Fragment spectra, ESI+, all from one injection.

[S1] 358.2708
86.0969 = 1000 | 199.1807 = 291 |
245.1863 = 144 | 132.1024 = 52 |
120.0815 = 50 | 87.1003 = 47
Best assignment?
Assigned ions: 245.1863 C12H25N2O3+, 199.1807 C11H23N2O+, 132.1024 C6H14NO2+, 86.0969 C5H12N+. C18H36N3O4+; most likely C18H35N3O4 as [M+H]+. No structure assigned. Confidence 0.97. RT 3.6 min.
Structure candidates for C18H35N3O4 [M+H]+, most likely first: Leu-leu-leu, CC(C)CC(N)C(=O)NC(CC(C)C)C(=O)NC(CC(C)C)C(=O)O, p=0.15 | Ile-Ile-Ile, CCC(C)C(N)C(=O)NC(C(=O)NC(C(=O)O)C(C)CC)C(C)CC, p=0.04 | none of these, p=0.81

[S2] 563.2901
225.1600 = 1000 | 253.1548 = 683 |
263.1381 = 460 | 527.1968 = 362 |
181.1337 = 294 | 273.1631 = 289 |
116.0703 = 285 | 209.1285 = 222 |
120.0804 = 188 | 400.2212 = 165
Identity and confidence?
Fragments: 263.1381 C14H19N2O3+, 253.1548 C13H21N2O3+, 225.1600 C12H21N2O2+. Ion formula probably C28H43N4O6S+. Confidence 0.53. RT 4.7 min.

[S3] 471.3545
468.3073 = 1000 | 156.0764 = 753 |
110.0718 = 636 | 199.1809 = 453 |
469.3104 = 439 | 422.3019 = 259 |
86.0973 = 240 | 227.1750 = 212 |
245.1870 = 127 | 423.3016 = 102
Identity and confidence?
Low-mass fragments fit 156.0764 C6H10N3O2+. RT 4.2 min.

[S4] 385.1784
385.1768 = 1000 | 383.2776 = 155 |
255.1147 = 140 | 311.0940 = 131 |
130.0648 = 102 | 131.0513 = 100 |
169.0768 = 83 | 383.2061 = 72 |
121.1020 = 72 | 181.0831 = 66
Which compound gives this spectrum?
Low-mass fragments fit 130.0648 C9H8N+. Possible markers: 130.0648 (indole methylene). RT 4.2 min.

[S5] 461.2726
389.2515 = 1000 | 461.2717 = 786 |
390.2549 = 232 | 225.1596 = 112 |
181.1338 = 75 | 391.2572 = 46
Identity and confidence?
C21H42NaO9+; most likely C21H42O9 as [M+Na]+. No structure assigned. This scan alone may not settle the call. Confidence 0.90. RT 4.7 min.
Structure candidates for C21H42O9 [M+Na]+, most likely first: CCCCCCOCCOCCOCCOCCOCCOCCOCCC(=O)O, p=0.35 | CC(O)COC(C)COC(C)COC(C)COC(C)COC(C)COCCC(=O)O, p=0.15 | none of these, p=0.50

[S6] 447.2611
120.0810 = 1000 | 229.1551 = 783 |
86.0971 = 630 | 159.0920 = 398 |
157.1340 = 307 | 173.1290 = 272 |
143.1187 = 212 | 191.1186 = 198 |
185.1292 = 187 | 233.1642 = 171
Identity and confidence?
Low-mass fragments fit 159.0920 C10H11N2+, 157.1340 C8H17N2O+, 120.0810 C8H10N+, 86.0971 C5H12N+. Possible markers: 159.0920 (tryptophan immonium), 120.0810 (phenylalanine immonium), 86.0971 (leucine or isoleucine immonium). RT 3.7 min.

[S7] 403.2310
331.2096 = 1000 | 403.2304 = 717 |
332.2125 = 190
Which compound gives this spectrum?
C18H36NaO8+; most likely C18H36O8 as [M+Na]+. No structure assigned. Confidence 0.85. RT 4.3 min.
Structure candidates for C18H36O8 [M+Na]+, most likely first: CC(O)COC(C)COC(C)COC(C)COC(C)COCCC(=O)O, p=0.30 | CCC(C)COCCOCCOCCOCCOCCOCCC(=O)O, p=0.12 | CC(O)COC(C)COC(C)COC(C)COC(C)COC(C)C(=O)O (in silico), p=0.03 | none of these, p=0.55

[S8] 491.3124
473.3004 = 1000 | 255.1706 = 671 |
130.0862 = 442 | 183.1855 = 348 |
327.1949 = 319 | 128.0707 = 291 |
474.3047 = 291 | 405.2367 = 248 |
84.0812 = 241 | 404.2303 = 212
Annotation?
Ion formula probably C27H43N2O6+. This scan alone may not settle the call. Confidence 0.72. RT 5.0 min.

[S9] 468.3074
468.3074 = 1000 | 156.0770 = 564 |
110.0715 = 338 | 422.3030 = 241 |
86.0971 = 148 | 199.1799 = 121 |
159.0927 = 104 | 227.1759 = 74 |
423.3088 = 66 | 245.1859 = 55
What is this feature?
Ion formula probably C24H42N3O6+. This scan alone may not settle the call. Confidence 0.77. RT 4.2 min.

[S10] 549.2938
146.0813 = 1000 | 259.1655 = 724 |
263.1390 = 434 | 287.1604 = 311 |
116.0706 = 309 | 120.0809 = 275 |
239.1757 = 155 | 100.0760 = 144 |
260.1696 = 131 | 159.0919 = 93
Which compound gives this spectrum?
Assigned ions: 287.1604 C13H23N2O5+, 263.1390 C14H19N2O3+, 259.1655 C12H23N2O4+, 146.0813 C6H12NO3+, 120.0809 C8H10N+, 116.0706 C5H10NO2+. Ion formula probably C27H41N4O8+. Confidence 0.63. RT 3.7 min.

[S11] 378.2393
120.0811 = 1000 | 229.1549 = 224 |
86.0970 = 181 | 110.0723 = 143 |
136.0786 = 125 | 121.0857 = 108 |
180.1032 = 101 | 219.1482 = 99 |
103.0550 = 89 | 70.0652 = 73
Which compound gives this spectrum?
Tentatively Phe-Leu-Val, CC(C)CC(NC(=O)C(N)Cc1ccccc1)C(=O)NC(C(=O)O)C(C)C or a related isomer (C20H31N3O4, [M+H]+). Confidence 0.51. RT 3.7 min.

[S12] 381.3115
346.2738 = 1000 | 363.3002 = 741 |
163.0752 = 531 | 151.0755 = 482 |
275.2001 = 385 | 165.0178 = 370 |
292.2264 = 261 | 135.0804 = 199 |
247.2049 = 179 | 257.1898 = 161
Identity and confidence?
Assigned ions: 363.3002 C22H39N2O2+, 346.2738 C22H36NO2+, 292.2264 C18H30NO2+, 163.0752 C10H11O2+, 151.0755 C9H11O2+, 135.0804 C9H11O+. Ion formula probably C22H41N2O3+. Confidence 0.55. RT 5.2 min.

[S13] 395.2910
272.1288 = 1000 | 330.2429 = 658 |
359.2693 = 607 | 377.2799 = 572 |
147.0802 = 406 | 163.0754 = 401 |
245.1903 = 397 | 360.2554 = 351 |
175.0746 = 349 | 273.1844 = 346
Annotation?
C22H39N2O4+; most likely C22H38N2O4 as [M+H]+. No structure assigned. This scan alone may not settle the call. Confidence 0.70. RT 4.8 min.

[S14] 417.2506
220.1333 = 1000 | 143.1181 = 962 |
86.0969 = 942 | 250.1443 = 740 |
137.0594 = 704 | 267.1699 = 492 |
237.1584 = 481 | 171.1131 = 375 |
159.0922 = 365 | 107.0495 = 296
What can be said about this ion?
C22H33N4O4+; most likely C22H32N4O4 as [M+H]+. No structure assigned. This scan alone may not settle the call. Confidence 0.77. RT 3.8 min.

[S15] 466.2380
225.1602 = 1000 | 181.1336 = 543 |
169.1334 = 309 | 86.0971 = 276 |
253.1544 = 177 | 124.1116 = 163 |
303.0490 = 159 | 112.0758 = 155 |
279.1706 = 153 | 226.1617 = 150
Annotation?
Main product ions: 225.1602 C12H21N2O2+, 181.1336 C10H17N2O+, 169.1334 C9H17N2O+. C23H36N3O5S+; most likely C23H35N3O5S as [M+H]+. No structure assigned. Confidence 0.90. RT 4.5 min.

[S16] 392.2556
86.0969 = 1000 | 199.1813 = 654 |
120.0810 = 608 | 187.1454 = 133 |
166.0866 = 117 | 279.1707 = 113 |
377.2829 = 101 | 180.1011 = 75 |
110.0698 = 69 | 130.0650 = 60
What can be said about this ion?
Fragment formulas: 199.1813 C11H23N2O+, 166.0866 C9H12NO2+, 120.0810 C8H10N+, 86.0969 C5H12N+. Tentatively Leu-Ile-Phe, CCC(C)C(NC(=O)C(N)CC(C)C)C(=O)NC(Cc1ccccc1)C(=O)O or a related isomer (C21H33N3O4, [M+H]+). Confidence 0.52. RT 3.8 min.
Structure candidates for C21H33N3O4 [M+H]+, most likely first: Leu-Leu-Phe, CC(C)CC(N)C(=O)NC(CC(C)C)C(=O)NC(Cc1ccccc1)C(=O)O, p=0.23 | Ile-Leu-Phe, CCC(C)C(N)C(=O)NC(CC(C)C)C(=O)NC(Cc1ccccc1)C(=O)O, p=0.04 | Leu-Ile-Phe, CCC(C)C(NC(=O)C(N)CC(C)C)C(=O)NC(Cc1ccccc1)C(=O)O, p=0.03 | none of these, p=0.70

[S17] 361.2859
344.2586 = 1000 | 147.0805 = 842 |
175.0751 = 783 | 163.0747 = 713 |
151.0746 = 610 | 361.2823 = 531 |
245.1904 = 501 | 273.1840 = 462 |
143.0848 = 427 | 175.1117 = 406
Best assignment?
Candidate ion formulas, none certain: C22H37N2O2+ (74% of fragment height). Top candidate: [M+H]+ of C22H36N2O2. If C22H37N2O2+: fragments: 344.2586 C22H34NO2+, 245.1904 C17H25O+, 175.0751 C11H11O2+, 163.0747 C10H11O2+, 151.0746 C9H11O2+, 147.0805 C10H11O+. Losses from the precursor: NH3 to 344.2586. RT 5.0 min.

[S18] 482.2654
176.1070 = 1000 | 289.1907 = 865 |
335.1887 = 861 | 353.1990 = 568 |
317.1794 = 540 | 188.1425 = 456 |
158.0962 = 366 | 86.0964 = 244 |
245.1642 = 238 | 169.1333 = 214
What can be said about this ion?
Low-mass fragments fit 158.0962 C11H12N+, 86.0964 C5H12N+. Possible markers: 86.0964 (leucine or isoleucine immonium). RT 5.2 min.

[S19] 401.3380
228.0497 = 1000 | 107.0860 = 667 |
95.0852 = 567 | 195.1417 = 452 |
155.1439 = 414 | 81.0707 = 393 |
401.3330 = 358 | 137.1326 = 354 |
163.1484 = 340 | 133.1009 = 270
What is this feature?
C22H45N2O4+; most likely C22H44N2O4 as [M+H]+. No structure assigned. This scan alone may not settle the call. Confidence 0.86. RT 4.7 min.

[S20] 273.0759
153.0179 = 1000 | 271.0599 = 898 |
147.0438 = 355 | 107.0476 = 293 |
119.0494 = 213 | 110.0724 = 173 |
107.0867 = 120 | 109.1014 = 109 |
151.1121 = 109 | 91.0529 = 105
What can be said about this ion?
Fragment formulas: 153.0179 C7H5O4+, 147.0438 C9H7O2+, 119.0494 C8H7O+. The ion is C15H13O5+. RT 4.5 min.

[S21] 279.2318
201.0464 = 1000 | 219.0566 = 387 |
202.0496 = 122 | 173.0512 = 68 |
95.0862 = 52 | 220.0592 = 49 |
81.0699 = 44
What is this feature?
The ion is C18H31O2+. This scan alone may not settle the call. Some main peaks are unassigned, so the spectrum may be mixed. RT 5.2 min.

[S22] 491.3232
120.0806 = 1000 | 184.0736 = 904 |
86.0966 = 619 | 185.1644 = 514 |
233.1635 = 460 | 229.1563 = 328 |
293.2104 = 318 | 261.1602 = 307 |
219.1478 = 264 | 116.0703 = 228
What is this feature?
Low-mass fragments fit 120.0806 C8H10N+, 116.0703 C5H10NO2+, 86.0966 C5H12N+. Possible markers: 120.0806 (phenylalanine immonium). RT 4.2 min.

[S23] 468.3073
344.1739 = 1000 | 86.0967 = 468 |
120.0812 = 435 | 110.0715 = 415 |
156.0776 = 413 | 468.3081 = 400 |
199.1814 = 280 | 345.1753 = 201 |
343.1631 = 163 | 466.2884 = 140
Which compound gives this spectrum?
Ion formula probably C24H42N3O6+. This scan alone may not settle the call. RT 4.0 min.

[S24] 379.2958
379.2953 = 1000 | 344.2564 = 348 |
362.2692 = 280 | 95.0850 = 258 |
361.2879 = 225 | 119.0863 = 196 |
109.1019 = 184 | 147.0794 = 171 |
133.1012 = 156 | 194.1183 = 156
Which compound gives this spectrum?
Assigned ions: 362.2692 C22H36NO3+, 344.2564 C22H34NO2+, 95.0850 C7H11+. Ion formula probably C22H39N2O3+. Confidence 0.69. RT 4.9 min.

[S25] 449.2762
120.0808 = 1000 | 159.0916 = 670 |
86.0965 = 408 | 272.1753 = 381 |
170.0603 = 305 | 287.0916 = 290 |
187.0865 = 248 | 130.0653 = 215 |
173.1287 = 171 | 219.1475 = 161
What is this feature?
C23H37N4O5+; most likely C23H36N4O5 as [M+H]+. No structure assigned. This scan alone may not settle the call. Confidence 0.88. RT 3.8 min.

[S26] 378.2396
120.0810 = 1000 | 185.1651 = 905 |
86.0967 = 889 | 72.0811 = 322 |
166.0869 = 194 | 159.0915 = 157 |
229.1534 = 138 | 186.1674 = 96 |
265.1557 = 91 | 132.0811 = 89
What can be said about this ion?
Assigned ions: 185.1651 C10H21N2O+, 120.0810 C8H10N+, 86.0967 C5H12N+, 72.0811 C4H10N+. Tentatively Val-Ile-Phe, CCC(C)C(NC(=O)C(N)C(C)C)C(=O)NC(Cc1ccccc1)C(=O)O or a related isomer (C20H31N3O4, [M+H]+). Confidence 0.52. RT 3.6 min.
Structure candidates for C20H31N3O4 [M+H]+, most likely first: Val-Leu-Phe, CC(C)CC(NC(=O)C(N)C(C)C)C(=O)NC(Cc1ccccc1)C(=O)O, p=0.19 | Val-Ile-Phe, CCC(C)C(NC(=O)C(N)C(C)C)C(=O)NC(Cc1ccccc1)C(=O)O, p=0.08 | none of these, p=0.73

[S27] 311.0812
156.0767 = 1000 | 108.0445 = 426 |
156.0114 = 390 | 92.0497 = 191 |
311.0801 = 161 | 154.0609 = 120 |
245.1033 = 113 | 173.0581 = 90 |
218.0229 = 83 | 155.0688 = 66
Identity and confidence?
Likely Sulfadimethoxine, COc1cc(NS(=O)(=O)c2ccc(N)cc2)nc(OC)n1 (C12H14N4O4S, [M+H]+). Likely class: Benzene and substituted derivatives. Confidence 0.79. RT 4.0 min.
Structure candidates for C12H14N4O4S [M+H]+, most likely first: Sulfadimethoxine, COc1cc(NS(=O)(=O)c2ccc(N)cc2)nc(OC)n1, p=0.79 | sulphamoprine, COc1cc(OC)nc(NS(=O)(=O)c2ccc(N)cc2)n1, p=0.09 | Sulfadoxine, COc1ncnc(NS(=O)(=O)c2ccc(N)cc2)c1OC, p=0.05 | none of these, p=0.07

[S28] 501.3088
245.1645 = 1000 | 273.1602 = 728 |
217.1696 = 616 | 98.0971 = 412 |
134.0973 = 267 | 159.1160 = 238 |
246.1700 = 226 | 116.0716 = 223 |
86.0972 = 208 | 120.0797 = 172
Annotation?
Low-mass fragments fit 159.1160 C12H15+, 98.0971 C6H12N+. RT 4.5 min.

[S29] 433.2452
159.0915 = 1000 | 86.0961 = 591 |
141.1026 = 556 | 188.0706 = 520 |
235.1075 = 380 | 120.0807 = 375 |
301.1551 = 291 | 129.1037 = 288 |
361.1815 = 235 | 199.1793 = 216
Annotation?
Low-mass fragments fit 159.0915 C10H11N2+, 141.1026 C7H13N2O+, 120.0807 C8H10N+, 86.0961 C5H12N+. Possible markers: 159.0915 (tryptophan immonium), 120.0807 (phenylalanine immonium), 86.0961 (leucine or isoleucine immonium). RT 3.9 min.

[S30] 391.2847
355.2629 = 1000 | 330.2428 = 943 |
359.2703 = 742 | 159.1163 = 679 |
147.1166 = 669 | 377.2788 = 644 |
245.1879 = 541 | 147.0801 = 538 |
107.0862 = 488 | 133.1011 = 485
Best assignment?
Ion formula probably C24H39O4+. Likely class: Steroids and steroid derivatives. Confidence 0.69. RT 4.8 min.
Structure candidates, most likely first: Apocholic acid, CC(CCC(=O)O)C1CCC2=C3CCC4CC(O)CCC4(C)C3CC(O)C21C as [M+H]+, p=0.12 | cholic acid, CC(CCC(=O)O)C1CCC2C3C(O)CC4CC(O)CCC4(C)C3CC(O)C12C as [M+H-H2O]+, p=0.05 | none of these, p=0.83

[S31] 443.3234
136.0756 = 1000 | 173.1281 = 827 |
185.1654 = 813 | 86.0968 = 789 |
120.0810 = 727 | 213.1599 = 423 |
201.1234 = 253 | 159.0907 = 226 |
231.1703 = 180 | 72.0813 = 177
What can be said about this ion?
Fragments: 213.1599 C11H21N2O2+, 185.1654 C10H21N2O+, 173.1281 C8H17N2O2+, 136.0756 C8H10NO+, 120.0810 C8H10N+, 86.0968 C5H12N+. Ion formula probably C22H43N4O5+. Confidence 0.69. RT 3.7 min.

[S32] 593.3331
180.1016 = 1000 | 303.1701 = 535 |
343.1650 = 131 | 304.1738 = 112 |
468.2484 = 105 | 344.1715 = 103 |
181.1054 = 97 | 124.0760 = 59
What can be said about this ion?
Fragments: 468.2484 C26H34N3O5+, 343.1650 C19H23N2O4+, 303.1701 C17H23N2O3+, 180.1016 C10H14NO2+. Tentatively Urobilinogen, CCC1=C(C)C(Cc2[nH]c(Cc3[nH]c(CC4NC(=O)C(C)=C4CC)c(C)c3CCC(=O)O)c(CCC(=O)O)c2C)NC1=O (C33H44N4O6, [M+H]+). Likely class: Tetrapyrroles and derivatives. Confidence 0.69. RT 5.4 min.
Structure candidates for C33H44N4O6 [M+H]+, most likely first: Urobilinogen, CCC1=C(C)C(Cc2[nH]c(Cc3[nH]c(CC4NC(=O)C(C)=C4CC)c(C)c3CCC(=O)O)c(CCC(=O)O)c2C)NC1=O, p=0.69 | CCC1=C(C)C(Cc2[nH]c(Cc3[nH]c(CC4NC(=O)C(CC)=C4C)c(C)c3CCC(=O)O)c(CCC(=O)O)c2C)NC1=O, p=0.06 | none of these, p=0.25

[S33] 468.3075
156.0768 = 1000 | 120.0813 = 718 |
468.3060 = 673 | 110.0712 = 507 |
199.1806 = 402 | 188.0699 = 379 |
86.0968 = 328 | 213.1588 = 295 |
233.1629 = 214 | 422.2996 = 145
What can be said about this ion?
Ion formula probably C24H42N3O6+. This scan alone may not settle the call. Confidence 0.83. RT 4.1 min.

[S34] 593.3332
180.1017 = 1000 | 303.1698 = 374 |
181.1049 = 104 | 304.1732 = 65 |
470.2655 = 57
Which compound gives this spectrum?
Fragment formulas: 470.2655 C26H36N3O5+, 303.1698 C17H23N2O3+, 180.1017 C10H14NO2+. Tentatively Urobilinogen, CCC1=C(C)C(Cc2[nH]c(Cc3[nH]c(CC4NC(=O)C(C)=C4CC)c(C)c3CCC(=O)O)c(CCC(=O)O)c2C)NC1=O (C33H44N4O6, [M+H]+). Likely class: Tetrapyrroles and derivatives. Confidence 0.65. RT 5.4 min.
Structure candidates for C33H44N4O6 [M+H]+, most likely first: Urobilinogen, CCC1=C(C)C(Cc2[nH]c(Cc3[nH]c(CC4NC(=O)C(C)=C4CC)c(C)c3CCC(=O)O)c(CCC(=O)O)c2C)NC1=O, p=0.65 | CCC1=C(C)C(Cc2[nH]c(Cc3[nH]c(CC4NC(=O)C(CC)=C4C)c(C)c3CCC(=O)O)c(CCC(=O)O)c2C)NC1=O, p=0.06 | none of these, p=0.29

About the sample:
Organism or sample type: Mus musculus
Mass spectrometer: maXis
Study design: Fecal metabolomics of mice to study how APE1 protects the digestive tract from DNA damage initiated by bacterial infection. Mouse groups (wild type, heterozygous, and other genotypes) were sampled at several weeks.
Preparation in this study: Fecal samples extracted with methanol; C18 reversed-phase UHPLC, Bruker maXis Impact, positive polarity LC-MS/MS.
Extract: methanol
Material: feces
Method: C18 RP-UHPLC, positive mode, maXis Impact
Data set: SEED Mouse Fecal
